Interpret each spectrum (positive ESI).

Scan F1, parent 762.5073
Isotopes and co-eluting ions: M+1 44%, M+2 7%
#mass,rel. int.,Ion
184.0736,1.00,
86.0970,0.07,C5H12N+
124.9999,0.04,
Which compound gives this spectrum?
Ion formula probably C41H74NNaO8P+. Class: Glycerophospholipids. (p = 0.78). tR 6.8 min.

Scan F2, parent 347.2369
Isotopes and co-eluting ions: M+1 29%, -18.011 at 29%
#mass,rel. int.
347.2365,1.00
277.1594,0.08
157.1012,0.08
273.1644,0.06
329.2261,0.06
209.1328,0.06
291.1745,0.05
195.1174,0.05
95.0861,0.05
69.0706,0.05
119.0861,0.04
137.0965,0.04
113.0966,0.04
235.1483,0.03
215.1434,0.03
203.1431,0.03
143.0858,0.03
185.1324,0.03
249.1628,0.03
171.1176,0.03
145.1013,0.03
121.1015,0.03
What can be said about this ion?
Mass differences fit C4H8 to 291.1745. Fragments with one fitting formula: 171.1176 C13H15+, 145.1013 C11H13+, 143.0858 C11H11+, 137.0965 C9H13O+, 121.1015 C9H13+, 119.0861 C9H11+, 113.0966 C7H13O+, 95.0861 C7H11+, 69.0706 C5H9+. Formula: undetermined. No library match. tR 6.6 min.

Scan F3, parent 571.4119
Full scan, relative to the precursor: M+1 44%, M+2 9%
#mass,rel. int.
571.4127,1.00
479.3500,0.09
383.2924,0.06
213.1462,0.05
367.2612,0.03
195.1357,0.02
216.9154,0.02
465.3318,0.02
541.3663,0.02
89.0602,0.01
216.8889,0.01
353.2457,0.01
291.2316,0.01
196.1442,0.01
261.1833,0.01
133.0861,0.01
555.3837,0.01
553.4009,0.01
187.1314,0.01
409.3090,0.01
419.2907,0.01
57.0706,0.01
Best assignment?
Fragments with one fitting formula: 89.0602 C4H9O2+, 57.0706 C4H9+. Formula: undetermined. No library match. tR 6.5 min.

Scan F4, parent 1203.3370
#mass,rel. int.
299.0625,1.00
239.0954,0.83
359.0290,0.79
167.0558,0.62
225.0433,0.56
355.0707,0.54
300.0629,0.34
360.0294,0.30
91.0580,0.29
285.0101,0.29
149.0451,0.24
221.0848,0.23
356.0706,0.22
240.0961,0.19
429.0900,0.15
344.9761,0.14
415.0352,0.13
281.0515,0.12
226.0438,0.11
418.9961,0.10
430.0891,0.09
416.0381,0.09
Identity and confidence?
Fragments with one fitting formula: 149.0451 C5H9O5+. Formula: undetermined. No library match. tR 7.0 min.

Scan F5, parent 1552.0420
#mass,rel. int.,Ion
184.0738,1.00,C5H15NO4P+
776.5257,0.06,
125.0003,0.03,
Identity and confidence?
Likely the lipid PC 36:7 (C44H74NO8P, [2M+H]+). Another ion of the same compound would help confirm this. (p = 0.85). tR 7.4 min.

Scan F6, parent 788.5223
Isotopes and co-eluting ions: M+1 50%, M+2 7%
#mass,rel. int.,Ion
184.0737,1.00,C5H15NO4P+
86.0971,0.07,C5H12N+
125.0001,0.03,
Best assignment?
Ion formula probably C45H75NO8P+. Class: Glycerophospholipids. This scan alone may not settle the call. (p = 0.81). tR 7.2 min.

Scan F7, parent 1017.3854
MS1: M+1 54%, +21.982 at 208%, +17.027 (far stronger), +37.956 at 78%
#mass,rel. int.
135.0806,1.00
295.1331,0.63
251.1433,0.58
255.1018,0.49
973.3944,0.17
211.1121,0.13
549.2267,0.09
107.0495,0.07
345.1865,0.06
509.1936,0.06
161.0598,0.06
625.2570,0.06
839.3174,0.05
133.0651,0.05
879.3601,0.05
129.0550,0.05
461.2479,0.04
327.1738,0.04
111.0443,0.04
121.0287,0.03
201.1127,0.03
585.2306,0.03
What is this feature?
Fragments with one fitting formula: 135.0806 C9H11O+, 107.0495 C7H7O+. Formula: undetermined. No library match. tR 6.7 min.

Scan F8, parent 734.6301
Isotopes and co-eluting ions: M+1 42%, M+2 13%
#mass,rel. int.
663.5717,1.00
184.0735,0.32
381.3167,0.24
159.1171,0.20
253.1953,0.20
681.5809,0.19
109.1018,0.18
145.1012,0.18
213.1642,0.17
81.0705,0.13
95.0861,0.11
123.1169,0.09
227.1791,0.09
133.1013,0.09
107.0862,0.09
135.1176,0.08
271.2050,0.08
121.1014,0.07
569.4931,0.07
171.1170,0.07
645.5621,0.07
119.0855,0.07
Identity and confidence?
Fragments with one fitting formula: 171.1170 C13H15+, 159.1171 C12H15+, 145.1012 C11H13+, 135.1176 C10H15+, 133.1013 C10H13+, 123.1169 C9H15+, 121.1014 C9H13+, 119.0855 C9H11+, 109.1018 C8H13+, 107.0862 C8H11+, 95.0861 C7H11+, 81.0705 C6H9+. Formula: undetermined. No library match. tR 6.4 min.

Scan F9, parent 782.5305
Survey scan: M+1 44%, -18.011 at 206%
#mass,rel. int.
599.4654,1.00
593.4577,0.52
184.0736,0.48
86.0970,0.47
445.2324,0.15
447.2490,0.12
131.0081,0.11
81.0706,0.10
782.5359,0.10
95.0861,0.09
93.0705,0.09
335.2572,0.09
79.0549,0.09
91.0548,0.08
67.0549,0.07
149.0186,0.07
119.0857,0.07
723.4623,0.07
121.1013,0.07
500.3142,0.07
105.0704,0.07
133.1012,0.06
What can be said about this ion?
Fragments with one fitting formula: 133.1012 C10H13+, 121.1013 C9H13+, 119.0857 C9H11+, 105.0704 C8H9+, 95.0861 C7H11+, 93.0705 C7H9+, 91.0548 C7H7+, 86.0970 C5H12N+, 81.0706 C6H9+, 79.0549 C6H7+, 67.0549 C5H7+. Formula: undetermined. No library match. tR 7.4 min.

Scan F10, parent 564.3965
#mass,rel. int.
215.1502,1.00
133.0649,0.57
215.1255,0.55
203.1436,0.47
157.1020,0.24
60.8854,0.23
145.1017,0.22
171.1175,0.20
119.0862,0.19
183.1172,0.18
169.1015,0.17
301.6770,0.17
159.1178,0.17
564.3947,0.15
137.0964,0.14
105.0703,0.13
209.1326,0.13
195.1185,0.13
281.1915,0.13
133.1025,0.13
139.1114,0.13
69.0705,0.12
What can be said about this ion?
Fragments with one fitting formula: 171.1175 C13H15+, 169.1015 C13H13+, 159.1178 C12H15+, 157.1020 C12H13+, 145.1017 C11H13+, 137.0964 C9H13O+, 119.0862 C9H11+, 105.0703 C8H9+, 69.0705 C5H9+. Formula: undetermined. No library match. tR 6.6 min.

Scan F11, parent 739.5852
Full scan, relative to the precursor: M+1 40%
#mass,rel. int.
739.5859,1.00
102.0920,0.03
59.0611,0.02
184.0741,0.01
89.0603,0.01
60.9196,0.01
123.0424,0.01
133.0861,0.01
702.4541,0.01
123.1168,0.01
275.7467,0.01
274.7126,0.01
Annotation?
Fragments with one fitting formula: 133.0861 C6H13O3+, 123.1168 C9H15+, 102.0920 C5H12NO+, 89.0603 C4H9O2+, 59.0611 C2H7N2+. Formula: undetermined. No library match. tR 6.4 min.

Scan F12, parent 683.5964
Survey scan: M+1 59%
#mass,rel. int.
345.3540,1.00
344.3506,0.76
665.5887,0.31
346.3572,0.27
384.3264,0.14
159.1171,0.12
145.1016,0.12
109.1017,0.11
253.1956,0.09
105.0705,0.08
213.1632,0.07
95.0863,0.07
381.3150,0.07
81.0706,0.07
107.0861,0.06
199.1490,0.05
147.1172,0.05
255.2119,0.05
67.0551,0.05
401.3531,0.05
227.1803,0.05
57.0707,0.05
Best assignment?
Mass differences fit H2O to 665.5887. Fragments with one fitting formula: 159.1171 C12H15+, 147.1172 C11H15+, 145.1016 C11H13+, 109.1017 C8H13+, 107.0861 C8H11+, 105.0705 C8H9+, 95.0863 C7H11+, 81.0706 C6H9+, 67.0551 C5H7+. Formula: undetermined. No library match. tR 7.4 min.

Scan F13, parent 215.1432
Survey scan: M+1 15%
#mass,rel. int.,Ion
215.1434,1.00,precursor
187.1484,0.18,C14H19+ loss of CO
173.0964,0.08,C12H13O+ loss of C3H6
173.1327,0.04,C13H17+ loss of C2H2O
145.1014,0.03,C11H13+ loss of C4H6O
172.1247,0.03,C13H16+•
197.1329,0.03,C15H17+ loss of H2O
187.1124,0.02,C13H15O+ loss of C2H4
145.0651,0.02,C10H9O+ loss of C5H10
159.1170,0.02,C12H15+ loss of C3H4O
200.1197,0.02,C14H16O+•
171.1171,0.01,C13H15+ loss of C2H4O
183.0803,0.01,
159.0806,0.01,C11H11O+ loss of C4H8
133.1017,0.01,C10H13+ loss of C5H6O
182.1089,0.01,
157.1012,0.01,C12H13+ loss of C3H6O
141.0698,0.01,C11H9+ loss of C4H10O
131.0860,0.01,
Best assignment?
Ion formula probably C15H19O+. The call may need more than this one scan. (p = 0.81). tR 6.5 min.

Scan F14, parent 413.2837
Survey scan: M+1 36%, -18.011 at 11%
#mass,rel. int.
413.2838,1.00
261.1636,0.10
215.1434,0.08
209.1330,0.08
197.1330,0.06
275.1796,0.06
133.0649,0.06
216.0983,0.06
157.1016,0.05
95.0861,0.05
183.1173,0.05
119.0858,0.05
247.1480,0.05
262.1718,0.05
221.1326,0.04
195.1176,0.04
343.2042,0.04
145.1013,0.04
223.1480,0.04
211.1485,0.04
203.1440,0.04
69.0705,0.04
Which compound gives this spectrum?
Fragments with one fitting formula: 157.1016 C12H13+, 145.1013 C11H13+, 119.0858 C9H11+, 95.0861 C7H11+, 69.0705 C5H9+. Formula: undetermined. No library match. tR 6.5 min.

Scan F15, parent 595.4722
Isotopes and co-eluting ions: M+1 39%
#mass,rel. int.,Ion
93.0705,1.00,C7H9+
81.0705,0.84,C6H9+
121.1016,0.73,C9H13+
79.0549,0.73,C6H7+
95.0861,0.72,C7H11+
595.4727,0.64,precursor
67.0549,0.61,C5H7+
107.0860,0.58,C8H11+
135.1170,0.47,C10H15+
109.1016,0.39,C8H13+
119.0860,0.31,C9H11+
91.0547,0.27,C7H7+
69.0706,0.24,C5H9+
133.1017,0.23,C10H13+
105.0703,0.21,C8H9+
149.1322,0.19,C11H17+
55.0550,0.19,C4H7+
131.0853,0.18,C10H11+
145.1012,0.17,C11H13+
261.2218,0.17,C18H29O+
161.1320,0.16,
173.1324,0.14,C13H17+
Identity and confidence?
Ion formula probably C39H63O4+. tR 7.4 min.

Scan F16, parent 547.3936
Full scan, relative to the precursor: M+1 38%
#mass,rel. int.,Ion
547.3937,1.00,precursor
199.1486,0.19,C15H19+
203.1434,0.17,C14H19O+
133.0650,0.17,C9H9O+
215.2593,0.14,
215.1429,0.11,
277.1950,0.11,
237.1647,0.08,C18H21+
139.1122,0.07,C9H15O+
95.0860,0.07,C7H11+
265.1952,0.07,C20H25+
69.0705,0.07,C5H9+
145.1011,0.07,C11H13+
119.0860,0.06,C9H11+
157.1015,0.06,C12H13+
329.2276,0.06,C25H29+
211.1488,0.06,C16H19+
197.1331,0.06,C15H17+
223.1492,0.05,C17H19+
173.1327,0.05,C13H17+
183.1174,0.05,C14H15+
395.2739,0.05,C30H35+
Annotation?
C40H51O+; most likely C40H50O as [M+H]+. No structure assigned. Class: Prenol lipids. (p = 0.73). tR 7.4 min.

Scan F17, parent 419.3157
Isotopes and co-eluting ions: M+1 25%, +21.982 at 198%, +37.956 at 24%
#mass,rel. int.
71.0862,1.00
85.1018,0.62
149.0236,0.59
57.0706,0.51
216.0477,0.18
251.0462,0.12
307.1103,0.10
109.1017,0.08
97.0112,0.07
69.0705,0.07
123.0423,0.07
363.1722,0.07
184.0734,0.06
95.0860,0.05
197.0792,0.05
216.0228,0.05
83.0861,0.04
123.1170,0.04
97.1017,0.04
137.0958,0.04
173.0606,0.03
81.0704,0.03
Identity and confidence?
Ranked ion formulas (unconfirmed): C26H43O4+ (66% of fragment height). The first would be C26H42O4 as [M+H]+. If C26H43O4+: fragment formulas: 149.0236 C8H5O3+, 109.1017 C8H13+, 95.0860 C7H11+, 85.1018 C6H13+, 83.0861 C6H11+, 71.0862 C5H11+, 69.0705 C5H9+, 57.0706 C4H9+. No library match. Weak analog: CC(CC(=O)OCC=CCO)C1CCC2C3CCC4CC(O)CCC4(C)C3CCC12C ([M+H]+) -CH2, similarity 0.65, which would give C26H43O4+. tR 7.0 min.

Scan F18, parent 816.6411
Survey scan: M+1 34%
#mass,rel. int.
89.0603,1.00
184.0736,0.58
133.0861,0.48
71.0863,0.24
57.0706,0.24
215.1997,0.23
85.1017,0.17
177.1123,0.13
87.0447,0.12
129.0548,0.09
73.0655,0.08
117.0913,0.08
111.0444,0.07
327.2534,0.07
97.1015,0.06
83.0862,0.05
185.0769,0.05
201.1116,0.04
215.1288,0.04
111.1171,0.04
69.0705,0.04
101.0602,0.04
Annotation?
Fragments with one fitting formula: 133.0861 C6H13O3+, 129.0548 C6H9O3+, 117.0913 C6H13O2+, 111.0444 C6H7O2+, 97.1015 C7H13+, 89.0603 C4H9O2+, 87.0447 C4H7O2+, 85.1017 C6H13+, 83.0862 C6H11+, 73.0655 C4H9O+, 71.0863 C5H11+, 57.0706 C4H9+. Formula: undetermined. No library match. tR 6.7 min.

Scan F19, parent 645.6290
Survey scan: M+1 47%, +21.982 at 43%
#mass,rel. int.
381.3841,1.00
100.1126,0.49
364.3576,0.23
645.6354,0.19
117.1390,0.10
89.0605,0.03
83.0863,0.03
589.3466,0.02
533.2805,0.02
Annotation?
C42H81N2O2+; most likely C42H80N2O2 as [M+H]+. No structure assigned. tR 6.7 min.

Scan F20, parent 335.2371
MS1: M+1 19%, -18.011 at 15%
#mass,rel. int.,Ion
335.2370,1.00,precursor
295.1186,0.24,
315.1249,0.19,
145.1013,0.15,C11H13+
133.0650,0.13,C9H9O+
197.1330,0.11,C15H17+
203.1436,0.10,C14H19O+
69.0706,0.10,C5H9+
279.1747,0.08,C20H23O+ loss of C4H8
265.1591,0.08,C19H21O+ loss of C5H10
95.0861,0.07,C7H11+
133.1015,0.07,C10H13+
261.1637,0.07,
147.1167,0.06,C11H15+
173.1326,0.06,C13H17+
119.0857,0.06,C9H11+
107.0859,0.05,C8H11+
131.0858,0.05,C10H11+
121.1015,0.04,C9H13+
317.2251,0.04,
159.1169,0.04,C12H15+
137.0963,0.04,C9H13O+
What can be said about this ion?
Ion formula probably C24H31O+. The call may need more than this one scan. (p = 0.72). tR 6.5 min.

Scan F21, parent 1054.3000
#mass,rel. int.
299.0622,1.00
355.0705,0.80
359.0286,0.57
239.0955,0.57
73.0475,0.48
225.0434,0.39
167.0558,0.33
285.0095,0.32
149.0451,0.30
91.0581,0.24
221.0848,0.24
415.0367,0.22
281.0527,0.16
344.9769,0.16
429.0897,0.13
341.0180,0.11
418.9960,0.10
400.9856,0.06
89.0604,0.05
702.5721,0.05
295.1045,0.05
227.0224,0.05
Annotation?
Fragments with one fitting formula: 149.0451 C5H9O5+, 89.0604 C4H9O2+. Formula: undetermined. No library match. tR 7.3 min.

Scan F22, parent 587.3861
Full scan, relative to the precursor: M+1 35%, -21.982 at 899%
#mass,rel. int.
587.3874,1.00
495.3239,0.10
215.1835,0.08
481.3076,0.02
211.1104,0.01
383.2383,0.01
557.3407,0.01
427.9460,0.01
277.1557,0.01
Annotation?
The ion is C40H52NaO2+. Another ion of the same compound would help confirm this. tR 7.5 min.

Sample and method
Organism: Danio rerio
Acquired on: Thermo Q Exactive HF-X Orbitrap
Preparation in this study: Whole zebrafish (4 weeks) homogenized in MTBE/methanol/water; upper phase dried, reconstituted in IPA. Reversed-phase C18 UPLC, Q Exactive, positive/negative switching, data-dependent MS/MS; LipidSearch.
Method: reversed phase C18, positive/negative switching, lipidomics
Material: muscle
Time: 4 weeks
Genotype: wild type
This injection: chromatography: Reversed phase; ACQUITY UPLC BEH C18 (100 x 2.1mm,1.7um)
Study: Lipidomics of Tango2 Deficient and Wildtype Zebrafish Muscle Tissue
